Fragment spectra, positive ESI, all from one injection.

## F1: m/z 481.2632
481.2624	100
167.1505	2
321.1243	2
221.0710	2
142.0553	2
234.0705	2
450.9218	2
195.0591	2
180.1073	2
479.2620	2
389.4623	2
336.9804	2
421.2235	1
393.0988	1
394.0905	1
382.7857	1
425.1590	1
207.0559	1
Ion formula probably C20H42NaO11+. Another ion of the same compound would help confirm this. Eluted at 79 s.

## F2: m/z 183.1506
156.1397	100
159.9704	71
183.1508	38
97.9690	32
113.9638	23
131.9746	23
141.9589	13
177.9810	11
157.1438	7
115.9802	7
Likely formula C10H18N2O ([M+H]+, ion C10H19N2O+). Some main peaks are unassigned, so the spectrum may be mixed. Eluted at 100 s.

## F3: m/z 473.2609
133.0856	100	C6H13O3+
89.0600	78	C4H9O2+
103.0386	67	C4H7O3+
177.1122	56	C8H17O4+
191.0936	37
459.2789	29
221.1386	26	C10H21O5+
283.1775	23	C12H27O7+
235.1191	23	C10H19O6+
473.2578	21	C20H41O12+ (precursor)
131.0733	20
176.0971	18
419.0846	16
175.0986	15
127.9931	13
462.0219	12
121.0228	12
257.0309	11
Composition C20H41O12+; not identified further. A better scan would help confirm this. (p = 0.91). Eluted at 88 s.

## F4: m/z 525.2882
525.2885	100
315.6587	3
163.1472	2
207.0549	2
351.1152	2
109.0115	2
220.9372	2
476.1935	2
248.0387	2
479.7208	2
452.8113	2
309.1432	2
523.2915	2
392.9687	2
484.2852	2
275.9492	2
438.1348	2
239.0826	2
Composition C22H46NaO12+; not identified further. Another ion of the same compound would help confirm this. Eluted at 119 s.

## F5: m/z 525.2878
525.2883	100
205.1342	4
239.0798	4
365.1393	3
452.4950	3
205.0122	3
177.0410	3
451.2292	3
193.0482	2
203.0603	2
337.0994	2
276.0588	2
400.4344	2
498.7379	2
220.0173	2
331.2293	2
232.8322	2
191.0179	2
Ion formula probably C22H46NaO12+. Another ion of the same compound would help confirm this. Eluted at 117 s.

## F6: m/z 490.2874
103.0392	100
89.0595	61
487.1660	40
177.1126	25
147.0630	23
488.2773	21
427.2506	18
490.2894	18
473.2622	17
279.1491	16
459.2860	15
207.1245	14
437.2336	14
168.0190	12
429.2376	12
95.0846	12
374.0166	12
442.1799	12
Ion formula probably C20H44NO12+. Eluted at 90 s.

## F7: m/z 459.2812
89.0601	100	C4H9O2+
133.0864	59	C6H13O3+
103.0394	36	C4H7O3+
177.1124	29	C8H17O4+
131.0728	8
87.0434	8	C4H7O2+
207.1287	7
107.0727	7
147.0646	7	C6H11O4+
397.2024	6
178.1149	6
191.0959	5
235.1161	5
221.1380	5	C10H21O5+
415.2458	5
339.2077	5
103.0768	4
Likely decaethylene glycol, OCCOCCOCCOCCOCCOCCOCCOCCOCCOCCO (C20H42O11, [M+H]+). Likely class: Organooxygen compounds. (p = 0.75). Eluted at 101 s.
Structure candidates for C20H42O11 [M+H]+, most likely first: decaethylene glycol, OCCOCCOCCOCCOCCOCCOCCOCCOCCOCCO, p=0.75; not listed, p=0.25

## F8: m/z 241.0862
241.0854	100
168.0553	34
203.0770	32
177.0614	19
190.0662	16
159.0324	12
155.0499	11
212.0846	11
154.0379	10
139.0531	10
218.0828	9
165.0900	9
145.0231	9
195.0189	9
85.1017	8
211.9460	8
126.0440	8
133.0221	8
Fragments with one fitting formula: 85.1017 C6H13+. Eluted at 82 s.

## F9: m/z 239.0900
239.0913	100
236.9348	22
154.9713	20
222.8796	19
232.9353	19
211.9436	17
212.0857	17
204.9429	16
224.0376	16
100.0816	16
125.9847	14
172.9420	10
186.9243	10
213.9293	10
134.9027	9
Ion formula probably C10H16NaO5+. A better scan would help confirm this. Some main peaks are unassigned, so the spectrum may be mixed. Eluted at 79 s.

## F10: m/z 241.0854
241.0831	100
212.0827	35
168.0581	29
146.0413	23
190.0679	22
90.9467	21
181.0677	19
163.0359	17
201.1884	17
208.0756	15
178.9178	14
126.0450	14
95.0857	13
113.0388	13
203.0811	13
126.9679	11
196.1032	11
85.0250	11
Fragments with one fitting formula: 113.0388 C9H5+, 95.0857 C7H11+. Eluted at 81 s.

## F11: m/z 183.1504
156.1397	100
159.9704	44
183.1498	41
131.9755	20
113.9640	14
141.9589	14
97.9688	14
Likely formula C10H18N2O ([M+H]+, ion C10H19N2O+). Eluted at 101 s.

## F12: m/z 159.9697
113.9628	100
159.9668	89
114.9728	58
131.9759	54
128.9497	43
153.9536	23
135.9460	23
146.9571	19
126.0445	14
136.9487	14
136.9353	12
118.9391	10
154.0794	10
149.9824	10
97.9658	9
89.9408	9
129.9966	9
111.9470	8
Reads as inorganic or metal-containing ion. (p = 0.80). Eluted at 118 s.

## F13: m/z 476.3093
133.0864	100	C6H13O3+
177.1155	70	C11H15NO+•
89.0612	60
473.1980	50
103.0394	49	C4H7O3+
87.0440	30	C4H7O2+
147.0698	27
221.1342	25	C17H17+
474.2073	23
459.2808	21	C20H43O11+ (NH3 lost)
371.2274	16	C16H35O9+
217.1107	12	C13H15NO2+•
429.2337	11
376.9885	10
182.9651	10
451.1278	10
203.0208	9
207.1310	9
Ion formula probably C20H46NO11+. A better scan would help confirm this. (p = 0.87). Eluted at 84 s.

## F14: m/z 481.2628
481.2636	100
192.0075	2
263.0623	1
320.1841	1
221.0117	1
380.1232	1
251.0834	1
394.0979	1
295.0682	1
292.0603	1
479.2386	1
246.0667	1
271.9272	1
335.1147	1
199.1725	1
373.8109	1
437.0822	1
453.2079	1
Ion formula probably C20H42NaO11+. Another ion of the same compound would help confirm this. Eluted at 80 s.

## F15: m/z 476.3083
133.0860	100	C6H13O3+
89.0606	41	C4H9O2+
177.1104	28
473.2001	27
459.2809	22	C20H43O11+ (NH3 lost)
476.3061	14	C20H46NO11+ (precursor)
103.0365	13
474.2932	10
134.0906	9
178.1155	9
460.2297	7
422.9209	7
393.1418	7
327.2080	6
221.1531	6	C14H21O2+
421.3307	5
90.0604	5
427.2628	5
Likely decaethylene glycol, OCCOCCOCCOCCOCCOCCOCCOCCOCCOCCO (C20H42O11, [M+NH4]+). (p = 0.83). Eluted at 85 s.
Structure candidates for C20H42O11 [M+NH4]+, most likely first: decaethylene glycol, OCCOCCOCCOCCOCCOCCOCCOCCOCCOCCO, p=0.83; not listed, p=0.17

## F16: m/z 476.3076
89.0610	100	C4H9O2+
133.0857	84	C6H13O3+
459.2788	42	C20H43O11+ (NH3 lost)
473.1961	36
177.1130	34	C8H17O4+
474.2014	28
474.2914	27
103.0389	20	C4H7O3+
87.0442	17	C4H7O2+
460.2471	12
221.1293	11
429.2317	10
222.1448	9
169.1322	9
473.1601	8
415.2665	8
131.0692	8
178.1245	8
Likely decaethylene glycol, OCCOCCOCCOCCOCCOCCOCCOCCOCCOCCO (C20H42O11, [M+NH4]+). (p = 0.83). Eluted at 83 s.
Structure candidates for C20H42O11 [M+NH4]+, most likely first: decaethylene glycol, OCCOCCOCCOCCOCCOCCOCCOCCOCCOCCO, p=0.83; not listed, p=0.17

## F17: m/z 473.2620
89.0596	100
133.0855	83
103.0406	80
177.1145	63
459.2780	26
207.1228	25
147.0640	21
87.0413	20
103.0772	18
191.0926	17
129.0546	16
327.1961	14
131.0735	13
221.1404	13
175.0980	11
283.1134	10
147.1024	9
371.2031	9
Ion formula probably C20H41O12+. A better scan would help confirm this. Eluted at 91 s.

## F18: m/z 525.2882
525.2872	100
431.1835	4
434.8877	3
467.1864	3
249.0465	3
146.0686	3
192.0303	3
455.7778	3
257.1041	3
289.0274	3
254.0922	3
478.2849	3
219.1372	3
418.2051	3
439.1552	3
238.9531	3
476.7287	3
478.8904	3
Composition C22H46NaO12+; not identified further. Another ion of the same compound would help confirm this. Eluted at 116 s.

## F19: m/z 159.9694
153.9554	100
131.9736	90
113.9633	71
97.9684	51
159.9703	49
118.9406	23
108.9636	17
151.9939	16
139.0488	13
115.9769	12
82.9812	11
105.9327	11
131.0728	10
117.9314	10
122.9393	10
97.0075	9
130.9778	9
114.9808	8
Reads as inorganic or metal-containing ion. (p = 0.80). Eluted at 119 s.

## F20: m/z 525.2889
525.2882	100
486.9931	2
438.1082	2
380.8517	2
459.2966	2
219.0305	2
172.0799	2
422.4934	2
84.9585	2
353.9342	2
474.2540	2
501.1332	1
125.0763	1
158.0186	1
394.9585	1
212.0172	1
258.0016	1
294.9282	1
Ion formula probably C22H46NaO12+. Another ion of the same compound would help confirm this. Eluted at 120 s.

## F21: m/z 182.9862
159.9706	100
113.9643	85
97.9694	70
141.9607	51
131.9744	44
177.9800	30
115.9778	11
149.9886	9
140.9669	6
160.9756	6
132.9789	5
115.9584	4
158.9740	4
Reads as inorganic or metal-containing ion. (p = 0.80). Eluted at 77 s.

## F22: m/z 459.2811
89.0593	100	C4H9O2+
133.0876	79
103.0397	37	C4H7O3+
177.1127	26	C8H17O4+
459.2781	14	C20H43O11+ (precursor)
147.0672	10
221.1361	9
283.1711	6
443.2092	6
147.1049	5
235.1179	5	C10H19O6+
131.0713	5	C6H11O3+
103.0735	4
309.1603	4
355.1932	4
Likely decaethylene glycol, OCCOCCOCCOCCOCCOCCOCCOCCOCCOCCO (C20H42O11, [M+H]+). A better scan would help confirm this. (p = 0.74). Eluted at 103 s.
Structure candidates for C20H42O11 [M+H]+, most likely first: decaethylene glycol, OCCOCCOCCOCCOCCOCCOCCOCCOCCOCCO, p=0.74; not listed, p=0.26

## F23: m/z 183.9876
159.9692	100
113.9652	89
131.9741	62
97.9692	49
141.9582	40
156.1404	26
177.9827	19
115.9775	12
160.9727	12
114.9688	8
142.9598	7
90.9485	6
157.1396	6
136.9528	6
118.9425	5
Reads as inorganic or metal-containing ion. (p = 0.80). Eluted at 94 s.

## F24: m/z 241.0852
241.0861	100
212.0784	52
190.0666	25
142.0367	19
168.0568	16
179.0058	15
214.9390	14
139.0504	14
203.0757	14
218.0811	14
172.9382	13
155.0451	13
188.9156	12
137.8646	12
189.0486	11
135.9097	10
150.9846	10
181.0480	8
Unknown. Eluted at 91 s.

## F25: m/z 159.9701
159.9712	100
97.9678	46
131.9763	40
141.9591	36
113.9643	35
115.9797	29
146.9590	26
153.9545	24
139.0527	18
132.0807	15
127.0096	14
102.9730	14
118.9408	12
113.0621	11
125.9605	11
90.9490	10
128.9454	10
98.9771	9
Ion formula probably C4H2NO4S+. Eluted at 88 s.

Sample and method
Species: Homo sapiens
Instrument: maXis
Preparation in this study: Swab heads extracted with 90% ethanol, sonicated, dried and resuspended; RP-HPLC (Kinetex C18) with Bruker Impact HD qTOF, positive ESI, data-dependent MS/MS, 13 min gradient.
Sample metadata: material: feces (swab extract); method: RP C18 LC-MS/MS positive, maXis qTOF; extract: 90% ethanol
Project: AMG 500 antibiotics 09222016
